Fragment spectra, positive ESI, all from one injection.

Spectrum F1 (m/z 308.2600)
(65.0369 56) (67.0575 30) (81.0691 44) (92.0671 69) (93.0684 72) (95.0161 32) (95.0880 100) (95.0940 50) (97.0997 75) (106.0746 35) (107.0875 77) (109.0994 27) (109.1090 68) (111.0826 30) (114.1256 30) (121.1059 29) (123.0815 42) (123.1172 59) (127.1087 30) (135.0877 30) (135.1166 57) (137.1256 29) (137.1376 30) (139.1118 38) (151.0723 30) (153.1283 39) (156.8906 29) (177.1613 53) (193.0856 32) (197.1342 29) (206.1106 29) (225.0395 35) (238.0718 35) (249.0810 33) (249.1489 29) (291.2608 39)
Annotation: Ion formula probably C19H34NO2+. Retention time: 11.3 min.

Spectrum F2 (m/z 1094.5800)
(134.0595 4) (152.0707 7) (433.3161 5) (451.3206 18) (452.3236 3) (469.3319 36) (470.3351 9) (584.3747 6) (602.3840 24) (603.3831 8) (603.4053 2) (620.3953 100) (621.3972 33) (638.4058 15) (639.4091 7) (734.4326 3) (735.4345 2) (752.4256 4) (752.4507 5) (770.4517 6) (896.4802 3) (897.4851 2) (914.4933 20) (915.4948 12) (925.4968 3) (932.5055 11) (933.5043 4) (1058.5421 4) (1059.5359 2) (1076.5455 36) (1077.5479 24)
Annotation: Ion formula probably C52H88NO23+. Retention time: 7.0 min.
Peak formulas, by exact mass: 152.0707 = C8H10NO2+; 433.3161 = C23H45O7+; 451.3206 = C30H43O3+; 469.3319 = C30H45O4+; 620.3953 = C31H58NO11+; 638.4058 = C31H60NO12+; 752.4507 = C40H66NO12+; 770.4517 = C36H68NO16+; 933.5043 = C46H77O19+; 1077.5479 = C52H85O23+ (loss of NH3)

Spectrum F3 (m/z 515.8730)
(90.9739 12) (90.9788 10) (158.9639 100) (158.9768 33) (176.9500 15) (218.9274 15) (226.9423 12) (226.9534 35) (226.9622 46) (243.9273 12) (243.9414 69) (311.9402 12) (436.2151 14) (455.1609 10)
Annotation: Likely inorganic or metal-containing ion. Retention time: 16.5 min.

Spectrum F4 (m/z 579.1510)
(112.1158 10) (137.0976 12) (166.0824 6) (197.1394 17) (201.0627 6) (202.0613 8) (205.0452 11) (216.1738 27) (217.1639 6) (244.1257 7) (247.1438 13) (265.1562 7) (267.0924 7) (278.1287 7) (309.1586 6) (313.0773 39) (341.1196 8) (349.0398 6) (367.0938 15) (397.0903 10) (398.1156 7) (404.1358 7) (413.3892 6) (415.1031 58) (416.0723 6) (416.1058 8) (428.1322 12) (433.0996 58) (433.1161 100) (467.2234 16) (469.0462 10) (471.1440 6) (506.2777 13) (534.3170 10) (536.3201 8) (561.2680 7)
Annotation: Tentatively Vitexin 2''-O-p-coumarate, O=C(C=Cc1ccc(O)cc1)OC1C(c2c(O)cc(O)c3c(=O)cc(-c4ccc(O)cc4)oc23)OC(CO)C(O)C1O or a related isomer (C30H26O12, [M+H]+). Retention time: 3.7 min.
Peak formulas, by exact mass: 137.0976 = C9H13O+; 265.1562 = C19H21O+; 313.0773 = C10H17O11+; 341.1196 = C23H17O3+; 349.0398 = C12H13O12+; 367.0938 = C24H15O4+; 397.0903 = C21H17O8+; 415.1031 = C21H19O9+; 433.1161 = C21H21O10+; 471.1440 = C28H23O7+
Structure candidates for C30H26O12 [M+H]+, most likely first: Vitexin 2''-O-p-coumarate, O=C(C=Cc1ccc(O)cc1)OC1C(c2c(O)cc(O)c3c(=O)cc(-c4ccc(O)cc4)oc23)OC(CO)C(O)C1O: 46%; none of these: 54%

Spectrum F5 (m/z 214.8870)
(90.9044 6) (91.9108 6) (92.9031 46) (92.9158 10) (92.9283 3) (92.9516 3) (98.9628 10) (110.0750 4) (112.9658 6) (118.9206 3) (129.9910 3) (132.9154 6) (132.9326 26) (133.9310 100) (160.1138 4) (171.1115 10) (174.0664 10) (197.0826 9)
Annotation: Likely inorganic or metal-containing ion. Retention time: 16.6 min.

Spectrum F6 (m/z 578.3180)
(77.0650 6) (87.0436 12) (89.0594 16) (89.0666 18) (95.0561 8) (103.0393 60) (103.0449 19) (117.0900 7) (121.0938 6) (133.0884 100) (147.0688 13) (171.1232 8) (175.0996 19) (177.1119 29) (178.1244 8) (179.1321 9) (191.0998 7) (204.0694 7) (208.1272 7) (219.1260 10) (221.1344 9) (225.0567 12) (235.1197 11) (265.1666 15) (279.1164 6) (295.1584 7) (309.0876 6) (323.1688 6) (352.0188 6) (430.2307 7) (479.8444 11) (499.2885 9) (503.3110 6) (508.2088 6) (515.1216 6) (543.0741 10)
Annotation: Ion formula probably C27H48NO12+. Retention time: 4.4 min.
Peak formulas, by exact mass: 87.0436 = C4H7O2+; 89.0594 = C4H9O2+; 103.0393 = C4H7O3+; 117.0900 = C6H13O2+; 177.1119 = C8H17O4+; 178.1244 = C11H16NO+; 221.1344 = C17H17+; 265.1666 = C12H25O6+; 279.1164 = C22H15+; 323.1688 = C14H27O8+; 430.2307 = C17H36NO11+; 499.2885 = C26H43O9+ (loss of CH5NO3)

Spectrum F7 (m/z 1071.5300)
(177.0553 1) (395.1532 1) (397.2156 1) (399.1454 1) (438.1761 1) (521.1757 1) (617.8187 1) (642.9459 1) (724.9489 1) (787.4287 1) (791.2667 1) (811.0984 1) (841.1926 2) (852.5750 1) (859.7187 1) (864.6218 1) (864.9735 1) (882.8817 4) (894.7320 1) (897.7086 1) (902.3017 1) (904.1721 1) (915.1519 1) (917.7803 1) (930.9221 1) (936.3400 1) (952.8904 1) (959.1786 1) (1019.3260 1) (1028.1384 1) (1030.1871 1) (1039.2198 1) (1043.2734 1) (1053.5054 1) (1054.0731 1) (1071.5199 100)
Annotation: Ion formula probably C51H84NaO22+. Another ion of the same compound would help confirm this. Retention time: 6.9 min.

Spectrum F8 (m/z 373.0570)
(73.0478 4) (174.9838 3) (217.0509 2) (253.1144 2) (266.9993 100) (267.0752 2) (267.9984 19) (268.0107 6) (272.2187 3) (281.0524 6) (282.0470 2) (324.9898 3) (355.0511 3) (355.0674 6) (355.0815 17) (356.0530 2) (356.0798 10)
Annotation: Likely siloxane background ion. Retention time: 15.8 min.

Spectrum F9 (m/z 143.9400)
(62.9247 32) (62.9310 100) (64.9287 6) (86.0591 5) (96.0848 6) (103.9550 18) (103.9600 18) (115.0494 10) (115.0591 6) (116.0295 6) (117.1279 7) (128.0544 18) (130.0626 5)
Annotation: Likely inorganic or metal-containing ion. Retention time: 16.5 min.

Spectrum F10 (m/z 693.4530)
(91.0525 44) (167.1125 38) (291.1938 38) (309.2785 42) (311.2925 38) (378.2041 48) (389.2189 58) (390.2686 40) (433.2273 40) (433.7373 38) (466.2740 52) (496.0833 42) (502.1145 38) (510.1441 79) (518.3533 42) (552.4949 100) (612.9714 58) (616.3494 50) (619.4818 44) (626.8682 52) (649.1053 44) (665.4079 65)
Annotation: Ion formula probably C37H66NaO10+. Another ion of the same compound would help confirm this. Retention time: 12.3 min.

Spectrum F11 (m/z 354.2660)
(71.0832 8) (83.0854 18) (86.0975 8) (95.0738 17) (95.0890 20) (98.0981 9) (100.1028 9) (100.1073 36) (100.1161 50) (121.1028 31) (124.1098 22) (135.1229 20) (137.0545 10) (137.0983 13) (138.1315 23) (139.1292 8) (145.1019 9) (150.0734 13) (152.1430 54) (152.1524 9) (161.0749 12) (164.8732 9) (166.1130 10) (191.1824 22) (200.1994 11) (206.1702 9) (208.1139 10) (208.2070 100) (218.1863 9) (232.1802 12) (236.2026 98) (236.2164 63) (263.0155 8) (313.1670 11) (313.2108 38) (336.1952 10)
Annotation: Ion formula probably C20H36NO4+. Much of the strong signal is not assigned to this ion. Retention time: 9.2 min.

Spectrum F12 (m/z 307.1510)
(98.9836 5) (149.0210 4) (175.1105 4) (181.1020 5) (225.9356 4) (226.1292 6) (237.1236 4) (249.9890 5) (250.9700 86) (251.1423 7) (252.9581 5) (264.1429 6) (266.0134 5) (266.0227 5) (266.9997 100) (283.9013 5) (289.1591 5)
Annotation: Likely siloxane background ion. Retention time: 13.7 min.

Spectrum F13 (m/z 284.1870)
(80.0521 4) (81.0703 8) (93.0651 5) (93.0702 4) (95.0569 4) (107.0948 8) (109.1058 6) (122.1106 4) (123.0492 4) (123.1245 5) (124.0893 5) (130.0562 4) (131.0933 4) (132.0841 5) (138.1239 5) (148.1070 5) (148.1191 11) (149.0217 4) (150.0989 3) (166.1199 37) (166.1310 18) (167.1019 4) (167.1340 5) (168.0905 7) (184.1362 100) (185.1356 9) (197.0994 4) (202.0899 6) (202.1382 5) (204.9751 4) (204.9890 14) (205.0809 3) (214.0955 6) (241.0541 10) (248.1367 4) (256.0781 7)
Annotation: Ion formula probably C15H26NO4+. Much of the strong signal is not assigned to this ion. Retention time: 4.4 min.

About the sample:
Source given for the study: cover crops
Preparation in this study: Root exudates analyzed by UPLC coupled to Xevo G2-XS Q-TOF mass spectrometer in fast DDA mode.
Run details: material: root exudate
Project: CoverCrop RootExudates LCMS/MS DDA
Accession: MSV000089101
